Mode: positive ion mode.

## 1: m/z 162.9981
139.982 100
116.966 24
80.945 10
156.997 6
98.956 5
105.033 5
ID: Reads as inorganic or metal-containing ion. Estimated probability 0.80. Retention time: 899 s.

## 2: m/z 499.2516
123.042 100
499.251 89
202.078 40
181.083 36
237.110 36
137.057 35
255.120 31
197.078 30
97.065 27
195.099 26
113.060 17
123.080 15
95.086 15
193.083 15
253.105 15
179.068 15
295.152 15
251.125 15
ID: C23H40NaO10+; most likely C23H40O10 as [M+Na]+. No structure assigned. Estimated probability 0.76. Retention time: 763 s.
Peak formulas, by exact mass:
95.086 C7H11+
97.065 C6H9O+
113.060 C6H9O2+
123.042 C5H8NaO2+
137.057 C6H10NaO2+
179.068 C8H12NaO3+
181.083 C8H14NaO3+
193.083 C9H14NaO3+
195.099 C9H16NaO3+
197.078 C8H14NaO4+
237.110 C11H18NaO4+
251.125 C12H20NaO4+
253.105 C11H18NaO5+
255.120 C11H20NaO5+
295.152 C14H24NaO5+
499.251 precursor

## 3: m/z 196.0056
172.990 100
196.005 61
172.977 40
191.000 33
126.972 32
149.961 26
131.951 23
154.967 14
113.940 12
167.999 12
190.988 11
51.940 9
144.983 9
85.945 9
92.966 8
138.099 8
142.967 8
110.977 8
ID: Reads as inorganic or metal-containing ion. Estimated probability 0.80. Retention time: 858 s.

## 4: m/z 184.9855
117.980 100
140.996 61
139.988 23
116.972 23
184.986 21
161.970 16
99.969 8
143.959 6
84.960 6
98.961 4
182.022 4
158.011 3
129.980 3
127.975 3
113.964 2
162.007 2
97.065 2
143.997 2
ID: Reads as inorganic or metal-containing ion. Estimated probability 0.80. Retention time: 854 s.

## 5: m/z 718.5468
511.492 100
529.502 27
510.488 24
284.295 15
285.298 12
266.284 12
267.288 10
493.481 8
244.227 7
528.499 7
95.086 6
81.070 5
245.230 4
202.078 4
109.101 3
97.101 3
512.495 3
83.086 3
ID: C39H76NO10+; most likely C39H75NO10 as [M+H]+. No structure assigned. Retention time: 806 s.

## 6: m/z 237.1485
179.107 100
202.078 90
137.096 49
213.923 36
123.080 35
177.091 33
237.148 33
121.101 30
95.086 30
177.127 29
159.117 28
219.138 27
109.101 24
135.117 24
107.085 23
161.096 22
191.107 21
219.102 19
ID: C14H21O3+; most likely C14H20O3 as [M+H]+. No structure assigned. Estimated probability 0.89. Retention time: 929 s.
Possible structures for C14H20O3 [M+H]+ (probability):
CC(=O)C=C(C)C12OOC(C=C1C)CC2(C)C: 18%
CC(=O)C=C(C)C12OC1(C)C1OC1CC2(C)C: 4%
CC(=O)C=CC12OC1(C)C1(CCC2(C)C)CO1: 3%
not listed: 75%
Peak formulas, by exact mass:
95.086 C7H11+
107.085 C8H11+
109.101 C8H13+
135.117 C10H15+
137.096 C9H13O+
159.117 C12H15+ (C2H6O3 lost)
161.096 C11H13O+ (C3H8O2 lost)
177.091 C11H13O2+ (C3H8O lost)
177.127 C12H17O+ (C2H4O2 lost)
179.107 C11H15O2+ (C3H6O lost)
191.107 C12H15O2+ (C2H6O lost)
219.138 C14H19O2+ (H2O lost)
237.148 precursor

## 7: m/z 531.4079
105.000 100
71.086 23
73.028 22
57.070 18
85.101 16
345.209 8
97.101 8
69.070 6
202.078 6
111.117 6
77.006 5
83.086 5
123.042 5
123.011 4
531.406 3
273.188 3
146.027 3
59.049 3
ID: [M+H]+ of C30H58O5S; probably CCCCCCCCCCCCOC(=O)CCSCCC(=O)OCCCCCCC(O)CCCCC or a near isomer. Likely class: Carboxylic acids and derivatives. Estimated probability 0.86. Retention time: 840 s.
Possible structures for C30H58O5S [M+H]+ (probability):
Didodecyl 3,3'-sulphinylbispropionate, CCCCCCCCCCCCOC(=O)CC[S+]([O-])CCC(=O)OCCCCCCCCCCCC: 30%
CCCCCCCCCCCCOC(=O)CCSCCC(=O)OCCCCCCC(O)CCCCC: 5%
CCCCCCCCCCCCOC(=O)CCSCC(O)C(=O)OCCCCCCCCCCCC: 4%
CC(C)CCCCCCCCCOC(=O)CC[S+]([O-])CCC(=O)OCCCCCCCCCC(C)C (in silico): 3%
CCCCCCCCCCCCOC(=O)CCSCCC(=O)OCCCCCCCCCCCCO (in silico): 3%
not listed: 55%
Peak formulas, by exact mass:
57.070 C4H9+
69.070 C5H9+
71.086 C5H11+
73.028 C3H5O2+
77.006 C2H5OS+
83.086 C6H11+
85.101 C6H13+
97.101 C7H13+
105.000 C3H5O2S+
111.117 C8H15+
345.209 C18H33O4S+
531.406 precursor

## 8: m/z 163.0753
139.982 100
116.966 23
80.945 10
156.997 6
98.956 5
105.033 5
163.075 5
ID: Ion formula probably C10H11O2+. The call may need more than this one scan. Some main peaks are unassigned, so the spectrum may be mixed. Retention time: 1004 s.

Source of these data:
Mass spectrometer: Orbitrap Exploris 120
Study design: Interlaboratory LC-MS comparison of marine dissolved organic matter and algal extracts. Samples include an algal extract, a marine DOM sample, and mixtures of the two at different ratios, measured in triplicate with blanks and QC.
Preparation in this study: Positive mode LC-MS/MS on an Orbitrap Exploris 120, data-dependent MS2 acquisition.
Method: positive mode, MS2, Orbitrap Exploris 120
Material: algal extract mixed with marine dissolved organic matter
Dataset: DOM Interlab LCMS Study - Lab 19
Tags: Marine DOM, Algal Extract, Interlab LCMS Study
Accession: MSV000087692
